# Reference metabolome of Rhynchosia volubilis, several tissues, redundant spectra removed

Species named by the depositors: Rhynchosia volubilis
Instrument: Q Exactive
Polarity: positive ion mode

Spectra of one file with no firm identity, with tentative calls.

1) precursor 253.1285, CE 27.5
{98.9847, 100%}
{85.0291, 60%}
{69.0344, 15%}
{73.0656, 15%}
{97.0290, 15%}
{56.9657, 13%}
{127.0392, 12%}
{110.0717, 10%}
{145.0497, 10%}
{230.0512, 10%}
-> Neutral losses: C6H12O6 to 73.0656. C10H21O7+; most likely C10H20O7 as [M+H]+. No structure assigned.

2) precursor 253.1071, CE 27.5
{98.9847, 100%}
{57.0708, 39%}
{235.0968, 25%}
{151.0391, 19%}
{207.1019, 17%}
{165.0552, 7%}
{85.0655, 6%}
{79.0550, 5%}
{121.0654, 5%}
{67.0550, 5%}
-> Neutral losses: H2O to 235.0968, CH2O2 to 207.1019. C13H17O5+; most likely C13H16O5 as [M+H]+. No structure assigned. Some main peaks are unassigned, so the spectrum may be mixed.

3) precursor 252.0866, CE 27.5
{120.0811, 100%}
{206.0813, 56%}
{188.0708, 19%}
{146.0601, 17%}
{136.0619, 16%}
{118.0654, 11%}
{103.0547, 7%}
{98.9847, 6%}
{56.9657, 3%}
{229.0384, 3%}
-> Neutral losses: CH2O2 to 206.0813, CH2O2 + H2O to 188.0708. [M+H]+ of C12H13NO5, probably n-carboxyacetyl-d-phenylalanine, O=C(O)CC(=O)NC(Cc1ccccc1)C(=O)O.
Chance of each structure for C12H13NO5 [M+H]+: n-carboxyacetyl-d-phenylalanine, O=C(O)CC(=O)NC(Cc1ccccc1)C(=O)O: 74%; not listed: 26%

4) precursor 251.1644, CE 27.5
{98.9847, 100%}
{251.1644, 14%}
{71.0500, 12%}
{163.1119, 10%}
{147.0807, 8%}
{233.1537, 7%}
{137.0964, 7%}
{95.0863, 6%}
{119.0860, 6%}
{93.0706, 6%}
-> C15H23O3+; most likely C15H22O3 as [M+H]+. No structure assigned. Some main peaks are unassigned, so the spectrum may be mixed.

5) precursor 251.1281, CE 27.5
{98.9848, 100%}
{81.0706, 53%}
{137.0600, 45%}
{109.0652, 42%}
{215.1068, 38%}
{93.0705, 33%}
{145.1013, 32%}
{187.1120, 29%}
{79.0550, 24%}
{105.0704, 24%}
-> Neutral losses: 2 H2O to 215.1068, CH2O2 + H2O to 187.1120, C6H10O4 to 105.0704. Ion formula C14H19O4+; adduct and structure open.

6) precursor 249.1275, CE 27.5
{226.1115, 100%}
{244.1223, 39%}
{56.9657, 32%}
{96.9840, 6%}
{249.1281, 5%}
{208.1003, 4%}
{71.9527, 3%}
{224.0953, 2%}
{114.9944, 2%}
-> Reads as calcium adduct ion (CaC12H21N2O+).

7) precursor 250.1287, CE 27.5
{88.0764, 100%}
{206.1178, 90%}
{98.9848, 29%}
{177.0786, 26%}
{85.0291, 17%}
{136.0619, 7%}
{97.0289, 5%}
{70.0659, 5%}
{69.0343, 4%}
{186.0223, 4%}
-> Neutral losses: C6H10O5 to 88.0764. C10H20NO6+; most likely C10H19NO6 as [M+H]+. No structure assigned.

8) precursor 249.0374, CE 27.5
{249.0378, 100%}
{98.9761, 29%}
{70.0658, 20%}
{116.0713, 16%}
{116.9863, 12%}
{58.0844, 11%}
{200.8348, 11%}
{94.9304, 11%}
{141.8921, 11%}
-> Likely inorganic or metal-containing ion.

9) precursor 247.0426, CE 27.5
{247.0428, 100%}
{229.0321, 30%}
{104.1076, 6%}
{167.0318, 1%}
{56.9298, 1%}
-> Neutral losses: H2O to 229.0321. Tentative composition C7H12NaO8+.

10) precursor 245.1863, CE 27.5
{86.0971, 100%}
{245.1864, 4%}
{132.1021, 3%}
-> Tentatively Leucylleucine, CC(C)CC(N)C(=O)NC(CC(C)C)C(=O)O or a related isomer (C12H24N2O3, [M+H]+). Class: Carboxylic acids and derivatives.
Chance of each structure for C12H24N2O3 [M+H]+: Leucylleucine, CC(C)CC(N)C(=O)NC(CC(C)C)C(=O)O: 53%; H-Leu-Ile-OH, CCC(C)C(NC(=O)C(N)CC(C)C)C(=O)O: 7%; H-Ile-Leu-OH, CCC(C)C(N)C(=O)NC(CC(C)C)C(=O)O: 4%; not listed: 36%

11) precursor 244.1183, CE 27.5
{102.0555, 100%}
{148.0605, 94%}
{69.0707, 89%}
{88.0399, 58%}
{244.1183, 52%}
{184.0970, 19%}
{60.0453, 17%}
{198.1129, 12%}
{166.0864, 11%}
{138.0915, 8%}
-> Neutral losses: CH2O2 to 198.1129, C2H4O2 to 184.0970. C11H18NO5+; most likely C11H17NO5 as [M+H]+. No structure assigned.

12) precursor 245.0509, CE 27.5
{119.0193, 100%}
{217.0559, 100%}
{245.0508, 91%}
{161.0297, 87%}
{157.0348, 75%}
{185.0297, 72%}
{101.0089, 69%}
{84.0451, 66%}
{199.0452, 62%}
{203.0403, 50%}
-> Neutral losses: CO to 217.0559, C2H2O to 203.0403, CH2O2 to 199.0452, C2H4O2 to 185.0297.

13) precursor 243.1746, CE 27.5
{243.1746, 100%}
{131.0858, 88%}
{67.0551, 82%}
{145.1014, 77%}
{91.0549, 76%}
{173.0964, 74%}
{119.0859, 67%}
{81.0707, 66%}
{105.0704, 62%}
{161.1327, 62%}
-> A weak lead: FA 17:5, C17H24O2, [M+H-H2O]+.

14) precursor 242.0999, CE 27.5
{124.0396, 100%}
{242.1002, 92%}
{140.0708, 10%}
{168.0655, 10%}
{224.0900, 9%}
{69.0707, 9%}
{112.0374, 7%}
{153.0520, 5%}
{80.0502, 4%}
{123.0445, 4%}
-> [M+Na]+ of C9H17NO5; best candidate, uncertain: pantothenic acid, CC(C)(CO)C(O)C(=O)NCCC(=O)O.
Chance of each structure for C9H17NO5 [M+Na]+: pantothenic acid, CC(C)(CO)C(O)C(=O)NCCC(=O)O: 68%; not listed: 32%

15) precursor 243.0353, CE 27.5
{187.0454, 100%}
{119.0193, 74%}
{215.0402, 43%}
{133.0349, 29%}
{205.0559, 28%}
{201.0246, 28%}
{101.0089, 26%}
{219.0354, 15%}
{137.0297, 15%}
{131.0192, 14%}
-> Neutral losses: CO to 215.0402, C2H2O to 201.0246.

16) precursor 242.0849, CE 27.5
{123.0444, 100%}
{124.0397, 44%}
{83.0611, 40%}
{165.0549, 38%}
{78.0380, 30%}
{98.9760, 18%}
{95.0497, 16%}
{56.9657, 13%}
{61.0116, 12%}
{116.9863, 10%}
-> Low-mass fragments fit 124.0397 C6H6NO2+, 123.0444 C7H7O2+, 95.0497 C6H7O+.

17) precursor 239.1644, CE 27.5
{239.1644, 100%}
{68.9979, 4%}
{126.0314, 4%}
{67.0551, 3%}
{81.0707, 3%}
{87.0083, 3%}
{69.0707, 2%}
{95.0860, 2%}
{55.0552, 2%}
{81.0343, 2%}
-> Tentatively 4-hydroxy-6-nonylpyran-2-one, CCCCCCCCCc1cc(O)cc(=O)o1 or a related isomer (C14H22O3, [M+H]+). Class: Pyrans.
Chance of each structure for C14H22O3 [M+H]+: 4-hydroxy-6-nonylpyran-2-one, CCCCCCCCCc1cc(O)cc(=O)o1: 20%; not listed: 80%

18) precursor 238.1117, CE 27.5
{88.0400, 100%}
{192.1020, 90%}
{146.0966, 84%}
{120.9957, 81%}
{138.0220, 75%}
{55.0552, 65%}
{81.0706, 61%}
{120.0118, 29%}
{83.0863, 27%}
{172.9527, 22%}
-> Low-mass fragments fit 146.0966 C10H12N+.

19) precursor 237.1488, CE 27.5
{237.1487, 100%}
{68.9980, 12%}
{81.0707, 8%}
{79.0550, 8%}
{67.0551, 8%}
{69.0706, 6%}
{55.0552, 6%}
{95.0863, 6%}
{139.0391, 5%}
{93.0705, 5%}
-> [M+H]+ of C14H20O3; best candidate, uncertain: 4-hydroxy-6-[(E)-non-1-enyl]pyran-2-one, CCCCCCCC=Cc1cc(O)cc(=O)o1.
Chance of each structure for C14H20O3 [M+H]+: 4-hydroxy-6-[(E)-non-1-enyl]pyran-2-one, CCCCCCCC=Cc1cc(O)cc(=O)o1: 59%; not listed: 41%

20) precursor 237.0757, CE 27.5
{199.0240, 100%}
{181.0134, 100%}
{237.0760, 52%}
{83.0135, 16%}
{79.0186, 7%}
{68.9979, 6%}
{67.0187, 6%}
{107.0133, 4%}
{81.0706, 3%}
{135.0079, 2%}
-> Neutral losses: C4H8 to 181.0134. Tentative composition C12H13O5+.

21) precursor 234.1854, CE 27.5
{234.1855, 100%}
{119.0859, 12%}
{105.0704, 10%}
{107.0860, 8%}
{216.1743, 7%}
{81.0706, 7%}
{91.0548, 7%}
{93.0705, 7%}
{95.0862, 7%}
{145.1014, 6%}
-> Neutral losses: H2O to 216.1743. C15H24NO+; most likely C15H23NO as [M+H]+. No structure assigned.
Chance of each structure for C15H23NO [M+H]+: C=C1CCC2C(CC2(C)C)C(=C)CCC1=NO: 34%; CC1=CCC(C)(C)C=CC(=NO)C(C)=CCC1: 12%; C=C(C)C1CC(=NO)C2=CCCC(C)C2(C)C1: 7%; C=C1CCC23CC1C(C)(C)C2C(=NO)CC3C: 4%; CC1=CCC=C(C)C(=NO)CCC(C)=CCC1: 3%; not listed: 40%

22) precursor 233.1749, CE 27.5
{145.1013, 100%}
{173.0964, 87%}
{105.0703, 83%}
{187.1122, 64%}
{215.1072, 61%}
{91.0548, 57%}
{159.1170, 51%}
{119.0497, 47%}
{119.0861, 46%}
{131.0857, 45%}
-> Tentative composition C12H25O4+. The call may need more than this one scan.

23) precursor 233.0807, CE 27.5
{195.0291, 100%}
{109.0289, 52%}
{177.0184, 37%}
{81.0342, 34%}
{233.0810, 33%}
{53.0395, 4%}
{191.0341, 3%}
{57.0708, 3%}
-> Neutral losses: C4H8 to 177.0184. Low-mass fragments fit 109.0289 C6H5O2+.

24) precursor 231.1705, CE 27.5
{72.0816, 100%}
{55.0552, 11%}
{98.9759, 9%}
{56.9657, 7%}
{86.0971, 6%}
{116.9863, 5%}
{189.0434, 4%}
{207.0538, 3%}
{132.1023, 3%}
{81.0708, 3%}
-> Tentative composition C11H23N2O3+. The call may need more than this one scan.

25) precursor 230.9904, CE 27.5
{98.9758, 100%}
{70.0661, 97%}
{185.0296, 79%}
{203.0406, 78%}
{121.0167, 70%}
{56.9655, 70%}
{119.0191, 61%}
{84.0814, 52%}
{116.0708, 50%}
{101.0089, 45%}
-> Not annotated.

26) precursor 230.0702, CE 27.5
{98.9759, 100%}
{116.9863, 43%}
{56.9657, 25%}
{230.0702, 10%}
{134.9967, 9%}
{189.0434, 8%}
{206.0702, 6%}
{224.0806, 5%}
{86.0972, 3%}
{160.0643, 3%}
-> Reads as calcium adduct ion (CaC8H16NO4+).

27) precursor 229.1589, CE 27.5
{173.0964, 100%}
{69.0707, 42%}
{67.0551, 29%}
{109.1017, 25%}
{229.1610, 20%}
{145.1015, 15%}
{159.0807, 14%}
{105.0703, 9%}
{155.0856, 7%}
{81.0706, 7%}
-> Neutral losses: C4H8 to 173.0964. C16H21O+; most likely C16H20O as [M+H]+. No structure assigned.
Chance of each structure for C16H20O [M+H]+: CC(C)=CCc1ccc2c(c1)C=CC(C)(C)O2 (in silico): 5%; C#Cc1cc(C)cc2c1OC(C)(C)CC2(C)C: 3%; CC(C)=CCc1cc2cc(CC=C(C)C)c1o2: 3%; 2,2-dimethyl-8-(3-methylbut-2-enyl)chromene, CC(C)=CCc1cccc2c1OC(C)(C)C=C2 (in silico): 3%; not listed: 86%

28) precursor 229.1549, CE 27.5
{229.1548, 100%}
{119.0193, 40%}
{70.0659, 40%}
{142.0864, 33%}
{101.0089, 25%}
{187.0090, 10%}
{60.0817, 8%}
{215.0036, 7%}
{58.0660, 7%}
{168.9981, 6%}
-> Tentative composition C11H21N2O3+. The call may need more than this one scan.

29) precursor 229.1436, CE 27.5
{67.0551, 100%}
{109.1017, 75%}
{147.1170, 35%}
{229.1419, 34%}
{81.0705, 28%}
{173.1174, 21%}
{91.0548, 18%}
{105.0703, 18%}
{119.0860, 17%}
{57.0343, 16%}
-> C12H21O4+; most likely C12H20O4 as [M+H]+. No structure assigned.

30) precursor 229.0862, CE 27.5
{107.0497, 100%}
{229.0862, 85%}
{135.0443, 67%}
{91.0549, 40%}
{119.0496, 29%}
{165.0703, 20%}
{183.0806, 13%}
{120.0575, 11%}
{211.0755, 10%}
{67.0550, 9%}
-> Neutral losses: CH2O2 to 183.0806, CH2O2 + H2O to 165.0703. [M+H]+ of C14H12O3, probably O=C1C=C(C=Cc2ccc(O)cc2)C=C(O)C1.
Chance of each structure for C14H12O3 [M+H]+: O=C1C=C(C=Cc2ccc(O)cc2)C=C(O)C1: 74%; not listed: 26%
